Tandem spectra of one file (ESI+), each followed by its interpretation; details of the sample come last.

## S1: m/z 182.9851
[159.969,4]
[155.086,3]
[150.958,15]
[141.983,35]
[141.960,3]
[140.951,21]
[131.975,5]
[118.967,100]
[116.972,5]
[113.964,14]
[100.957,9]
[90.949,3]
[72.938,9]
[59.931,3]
Likely inorganic or metal-containing ion. Estimated probability 0.80. Retention 296 s.

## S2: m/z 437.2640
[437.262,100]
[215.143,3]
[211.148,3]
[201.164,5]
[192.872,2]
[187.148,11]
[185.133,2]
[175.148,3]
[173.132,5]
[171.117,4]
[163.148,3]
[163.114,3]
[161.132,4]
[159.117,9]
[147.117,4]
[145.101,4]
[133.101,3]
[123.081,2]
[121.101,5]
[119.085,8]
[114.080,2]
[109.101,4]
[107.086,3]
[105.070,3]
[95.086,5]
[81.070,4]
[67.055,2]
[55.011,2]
Fragments with one fitting formula: 173.132 C13H17+, 171.117 C13H15+, 163.148 C12H19+, 161.132 C12H17+, 159.117 C12H15+, 147.117 C11H15+, 145.101 C11H13+, 133.101 C10H13+, 123.081 C8H11O+, 121.101 C9H13+, 119.085 C9H11+, 109.101 C8H13+, 107.086 C8H11+, 105.070 C8H9+, 95.086 C7H11+, 81.070 C6H9+, 67.055 C5H7+. Retention 323 s.

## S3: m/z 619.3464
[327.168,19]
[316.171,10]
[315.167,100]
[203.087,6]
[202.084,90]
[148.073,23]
[M+Na]+ of C33H48N4O6, probably Stercobilinogen, CCC1C(=O)NC(Cc2[nH]c(Cc3[nH]c(CC4NC(=O)C(C)C4CC)c(C)c3CCC(=O)O)c(CCC(=O)O)c2C)C1C. Estimated probability 0.77. Retention 310 s.
Peaks: m/z 202.084 C10H13NNaO2+; m/z 148.073 C7H11NNaO+
Chance of each structure for C33H48N4O6 [M+Na]+: Stercobilinogen, CCC1C(=O)NC(Cc2[nH]c(Cc3[nH]c(CC4NC(=O)C(C)C4CC)c(C)c3CCC(=O)O)c(CCC(=O)O)c2C)C1C: 0.77; other: 0.23

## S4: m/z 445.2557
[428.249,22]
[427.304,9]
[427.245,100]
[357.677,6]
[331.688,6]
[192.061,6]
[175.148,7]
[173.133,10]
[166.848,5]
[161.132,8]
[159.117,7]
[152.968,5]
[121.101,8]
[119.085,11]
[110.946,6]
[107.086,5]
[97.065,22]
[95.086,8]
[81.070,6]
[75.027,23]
Ion formula probably C24H38NaO6+. Estimated probability 0.88. Retention 290 s.
Peaks: m/z 427.245 C24H36NaO5+ loss of H2O; m/z 175.148 C13H19+; m/z 173.133 C13H17+; m/z 161.132 C12H17+; m/z 159.117 C12H15+; m/z 121.101 C9H13+; m/z 119.085 C9H11+; m/z 107.086 C8H11+; m/z 97.065 C6H9O+; m/z 95.086 C7H11+; m/z 81.070 C6H9+

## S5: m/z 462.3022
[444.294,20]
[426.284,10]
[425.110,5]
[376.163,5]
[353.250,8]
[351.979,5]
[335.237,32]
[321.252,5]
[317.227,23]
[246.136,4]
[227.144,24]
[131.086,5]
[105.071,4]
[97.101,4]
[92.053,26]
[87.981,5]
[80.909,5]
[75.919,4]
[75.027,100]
Tentatively CSCCNC(=O)CCC(C)C1CCC2C3C(=O)CC4CC(O)CCC4(C)C3CC(O)C12C (C27H45NO4S, [M+H-H2O]+). Estimated probability 0.56. Retention 289 s.
Peaks: m/z 444.294 C27H42NO2S+ loss of H2O; m/z 426.284 C27H40NOS+ loss of 2 H2O; m/z 353.250 C21H37O2S+; m/z 335.237 C24H31O+; m/z 317.227 C24H29+; m/z 131.086 C10H11+; m/z 97.101 C7H13+; m/z 92.053 C3H10NS+; m/z 75.027 C3H7S+
Chance of each structure for C27H45NO4S [M+H-H2O]+: CSCCNC(=O)CCC(C)C1CCC2C3C(=O)CC4CC(O)CCC4(C)C3CC(O)C12C: 0.56; other: 0.44

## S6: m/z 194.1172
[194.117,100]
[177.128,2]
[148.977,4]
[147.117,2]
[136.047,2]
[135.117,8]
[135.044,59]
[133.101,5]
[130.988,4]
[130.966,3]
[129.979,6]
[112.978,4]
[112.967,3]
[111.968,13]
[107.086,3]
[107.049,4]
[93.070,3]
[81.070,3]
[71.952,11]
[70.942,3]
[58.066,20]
Ion C11H16NO2+, likely [M]+ of C11H16NO2; structure open. Estimated probability 0.72. Retention 312 s.
Peaks: m/z 194.117 precursor; m/z 135.117 C10H15+ loss of CHNO2; m/z 135.044 C8H7O2+ loss of C3H9N; m/z 133.101 C10H13+ loss of CH3NO2; m/z 107.086 C8H11+ loss of C3H5NO2; m/z 107.049 C7H7O+ loss of C4H9NO; m/z 93.070 C7H9+; m/z 81.070 C6H9+; m/z 58.066 C3H8N+
Chance of each structure for C11H16NO2 [M]+: (4-carboxyphenyl)methyl-trimethylazanium, C[N+](C)(C)Cc1ccc(C(=O)O)cc1: 0.53; other: 0.47

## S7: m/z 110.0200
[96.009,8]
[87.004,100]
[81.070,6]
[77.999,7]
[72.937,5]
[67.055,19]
No confident match or formula. Retention 313 s.

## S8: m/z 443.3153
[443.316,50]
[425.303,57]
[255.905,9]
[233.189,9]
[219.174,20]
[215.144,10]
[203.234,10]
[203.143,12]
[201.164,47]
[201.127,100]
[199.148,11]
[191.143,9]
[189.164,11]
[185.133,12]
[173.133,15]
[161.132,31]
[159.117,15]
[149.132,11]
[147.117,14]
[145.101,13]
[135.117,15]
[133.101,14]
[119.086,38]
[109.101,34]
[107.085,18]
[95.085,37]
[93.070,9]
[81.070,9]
Ion C28H43O4+, likely [M+H]+ of C28H42O4; structure open. Estimated probability 0.82. Retention 305 s.
Peaks: m/z 443.316 precursor; m/z 219.174 C15H23O+; m/z 203.143 C14H19O+; m/z 201.164 C15H21+; m/z 201.127 C14H17O+; m/z 199.148 C15H19+; m/z 191.143 C13H19O+; m/z 189.164 C14H21+; m/z 185.133 C14H17+; m/z 173.133 C13H17+; m/z 161.132 C12H17+; m/z 159.117 C12H15+; m/z 149.132 C11H17+; m/z 147.117 C11H15+; m/z 145.101 C11H13+; m/z 135.117 C10H15+; m/z 133.101 C10H13+; m/z 119.086 C9H11+; m/z 109.101 C8H13+; m/z 107.085 C8H11+; m/z 95.085 C7H11+; m/z 93.070 C7H9+; m/z 81.070 C6H9+
Chance of each structure for C28H42O4 [M+H]+: Triptocalline A, CC1=C2CCC3C(C)(CCC4(C)C5CC(C)C(=O)C(O)C5(C)CCC34C)C2CC(O)C1=O: 0.23; other: 0.77

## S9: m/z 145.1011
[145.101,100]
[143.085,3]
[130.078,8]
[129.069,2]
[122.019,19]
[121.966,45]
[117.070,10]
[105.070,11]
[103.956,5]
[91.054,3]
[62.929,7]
Ion formula probably C11H13+. Possibly formed in the source. Retention 325 s.

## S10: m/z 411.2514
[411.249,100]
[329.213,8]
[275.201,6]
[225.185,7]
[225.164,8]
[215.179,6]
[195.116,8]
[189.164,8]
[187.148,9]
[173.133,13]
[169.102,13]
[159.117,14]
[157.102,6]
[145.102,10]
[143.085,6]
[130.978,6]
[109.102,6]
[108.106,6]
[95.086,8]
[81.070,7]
Ion C24H36NaO4+, likely [M+Na]+ of C24H36O4; structure open. This ion alone may not settle the call. Estimated probability 0.72. Retention 294 s.
Peaks: m/z 411.249 precursor; m/z 275.201 C18H27O2+; m/z 225.185 C14H25O2+; m/z 225.164 C17H21+; m/z 215.179 C16H23+; m/z 195.116 C15H15+; m/z 189.164 C14H21+; m/z 187.148 C14H19+; m/z 173.133 C13H17+; m/z 169.102 C13H13+; m/z 159.117 C12H15+; m/z 157.102 C12H13+; m/z 145.102 C11H13+; m/z 143.085 C11H11+; m/z 109.102 C8H13+; m/z 95.086 C7H11+; m/z 81.070 C6H9+

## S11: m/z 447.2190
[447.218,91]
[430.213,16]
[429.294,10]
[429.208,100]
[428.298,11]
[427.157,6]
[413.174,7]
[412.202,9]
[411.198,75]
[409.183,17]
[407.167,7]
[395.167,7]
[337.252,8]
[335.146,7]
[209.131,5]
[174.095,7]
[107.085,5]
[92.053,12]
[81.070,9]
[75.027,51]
Losses from the precursor: H2O to 429.208, 2 H2O to 411.198. Fragments with one fitting formula: 107.085 C8H11+, 81.070 C6H9+. Candidate ion formulas, none certain: C25H35O5S+ 0.27. Retention 308 s.

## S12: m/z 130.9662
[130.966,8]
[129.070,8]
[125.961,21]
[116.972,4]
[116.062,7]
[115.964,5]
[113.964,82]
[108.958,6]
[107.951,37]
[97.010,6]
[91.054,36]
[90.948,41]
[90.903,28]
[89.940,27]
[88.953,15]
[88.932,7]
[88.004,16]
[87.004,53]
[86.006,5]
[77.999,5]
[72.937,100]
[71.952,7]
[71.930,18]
Likely inorganic or metal-containing ion. Estimated probability 0.80. Retention 303 s.

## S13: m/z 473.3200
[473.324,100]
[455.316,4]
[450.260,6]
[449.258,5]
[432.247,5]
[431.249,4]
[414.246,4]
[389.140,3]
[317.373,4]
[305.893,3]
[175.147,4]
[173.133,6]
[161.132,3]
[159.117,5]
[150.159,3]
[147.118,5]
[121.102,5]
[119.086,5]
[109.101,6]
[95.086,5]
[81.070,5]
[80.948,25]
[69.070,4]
Losses from the precursor: C3H9N to 414.246. Fragments with one fitting formula: 173.133 C13H17+, 161.132 C12H17+, 159.117 C12H15+, 121.102 C9H13+, 119.086 C9H11+, 109.101 C8H13+, 95.086 C7H11+, 81.070 C6H9+, 69.070 C5H9+. Retention 312 s.

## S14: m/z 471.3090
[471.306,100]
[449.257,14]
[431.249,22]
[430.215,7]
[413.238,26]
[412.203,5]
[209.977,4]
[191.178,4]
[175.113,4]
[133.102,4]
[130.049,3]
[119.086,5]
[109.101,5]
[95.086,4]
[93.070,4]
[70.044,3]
Ion formula probably C27H44NaO5+. This scan alone may not settle the call. Retention 321 s.

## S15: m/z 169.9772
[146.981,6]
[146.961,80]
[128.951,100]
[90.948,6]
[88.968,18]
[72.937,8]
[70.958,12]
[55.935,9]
Likely inorganic or metal-containing ion. Estimated probability 0.80. Retention 302 s.

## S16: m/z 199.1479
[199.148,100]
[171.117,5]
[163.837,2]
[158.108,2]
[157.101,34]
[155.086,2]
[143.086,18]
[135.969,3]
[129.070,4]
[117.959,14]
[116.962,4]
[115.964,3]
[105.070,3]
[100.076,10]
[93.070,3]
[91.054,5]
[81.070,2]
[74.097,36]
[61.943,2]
Ion formula probably C15H19+. Estimated probability 0.64. Retention 316 s.
Peaks: m/z 199.148 precursor; m/z 171.117 C13H15+ loss of C2H4; m/z 157.101 C12H13+ loss of C3H6; m/z 155.086 C12H11+ loss of C3H8; m/z 143.086 C11H11+ loss of C4H8; m/z 129.070 C10H9+ loss of C5H10; m/z 105.070 C8H9+ loss of C7H10; m/z 93.070 C7H9+; m/z 91.054 C7H7+; m/z 81.070 C6H9+

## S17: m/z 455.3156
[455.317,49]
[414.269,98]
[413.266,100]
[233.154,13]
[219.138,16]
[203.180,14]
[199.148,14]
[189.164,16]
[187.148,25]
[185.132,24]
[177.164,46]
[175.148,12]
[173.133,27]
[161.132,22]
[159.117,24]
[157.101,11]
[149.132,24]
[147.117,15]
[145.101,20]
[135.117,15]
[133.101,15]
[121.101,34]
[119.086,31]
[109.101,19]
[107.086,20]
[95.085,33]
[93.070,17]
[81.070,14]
The ion is C29H43O4+. This scan alone may not settle the call. Estimated probability 0.98. Retention 315 s.
Peaks: m/z 455.317 precursor; m/z 233.154 C15H21O2+; m/z 219.138 C14H19O2+; m/z 203.180 C15H23+; m/z 199.148 C15H19+; m/z 189.164 C14H21+; m/z 187.148 C14H19+; m/z 185.132 C14H17+; m/z 177.164 C13H21+; m/z 175.148 C13H19+; m/z 173.133 C13H17+; m/z 161.132 C12H17+; m/z 159.117 C12H15+; m/z 157.101 C12H13+; m/z 149.132 C11H17+; m/z 147.117 C11H15+; m/z 145.101 C11H13+; m/z 135.117 C10H15+; m/z 133.101 C10H13+; m/z 121.101 C9H13+; m/z 119.086 C9H11+; m/z 109.101 C8H13+; m/z 107.086 C8H11+; m/z 95.085 C7H11+; m/z 93.070 C7H9+; m/z 81.070 C6H9+

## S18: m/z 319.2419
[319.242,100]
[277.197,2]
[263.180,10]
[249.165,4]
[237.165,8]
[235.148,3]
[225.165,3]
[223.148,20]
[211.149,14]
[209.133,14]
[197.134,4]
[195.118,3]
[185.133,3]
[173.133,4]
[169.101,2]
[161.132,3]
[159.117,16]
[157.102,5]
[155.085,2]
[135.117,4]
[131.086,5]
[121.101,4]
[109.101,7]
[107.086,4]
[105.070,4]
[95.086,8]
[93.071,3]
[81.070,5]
Ion formula probably C24H31+. Estimated probability 0.72. Retention 316 s.
Peaks: m/z 319.242 precursor; m/z 263.180 C20H23+ loss of C4H8; m/z 249.165 C19H21+ loss of C5H10; m/z 237.165 C18H21+ loss of C6H10; m/z 235.148 C18H19+ loss of C6H12; m/z 225.165 C17H21+ loss of C7H10; m/z 223.148 C17H19+ loss of C7H12; m/z 211.149 C16H19+; m/z 209.133 C16H17+; m/z 185.133 C14H17+; m/z 173.133 C13H17+; m/z 169.101 C13H13+; m/z 161.132 C12H17+; m/z 159.117 C12H15+; m/z 157.102 C12H13+; m/z 155.085 C12H11+; m/z 135.117 C10H15+; m/z 131.086 C10H11+; m/z 121.101 C9H13+; m/z 109.101 C8H13+; m/z 107.086 C8H11+; m/z 105.070 C8H9+; m/z 95.086 C7H11+; m/z 93.071 C7H9+; m/z 81.070 C6H9+

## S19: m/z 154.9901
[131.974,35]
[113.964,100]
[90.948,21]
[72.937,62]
Likely inorganic or metal-containing ion. Estimated probability 0.80. Retention 312 s.

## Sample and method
Sample origin: Rattus norvegicus
Instrument: Q Exactive
Material: cecum
Method: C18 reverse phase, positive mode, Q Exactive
Setting: site MI
Extract: 50% MeOH
Title: CMI - SEED - Cecum Metabolomics
